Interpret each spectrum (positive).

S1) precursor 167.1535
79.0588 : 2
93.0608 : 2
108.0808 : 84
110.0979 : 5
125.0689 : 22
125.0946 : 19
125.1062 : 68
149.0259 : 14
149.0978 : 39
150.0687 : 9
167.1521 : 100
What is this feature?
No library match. Formula: undetermined. Neutral losses: C3H6 to 125.1062, C3H9N to 108.0808. Eluted at 2.0 min.

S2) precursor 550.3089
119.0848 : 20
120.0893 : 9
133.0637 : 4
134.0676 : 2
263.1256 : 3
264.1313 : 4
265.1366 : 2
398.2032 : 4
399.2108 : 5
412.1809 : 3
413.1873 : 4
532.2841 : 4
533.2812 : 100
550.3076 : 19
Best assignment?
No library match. Formula candidates: C32H44N3O3S+ (score 0.25, explains 92%); C32H41FN3O4+ (score 0.10, explains 95%). Neutral losses: NH3 to 533.2812. Eluted at 2.1 min.

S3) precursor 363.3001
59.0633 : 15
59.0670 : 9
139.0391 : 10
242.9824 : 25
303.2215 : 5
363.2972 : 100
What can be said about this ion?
The ion is C22H39N2O2+. This ion alone may not settle the call. Eluted at 2.2 min.

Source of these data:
Species: Homo sapiens
Sample: material: white adipose tissue; method: positive ion mode; treatment: vehicle control (untreated)
Project: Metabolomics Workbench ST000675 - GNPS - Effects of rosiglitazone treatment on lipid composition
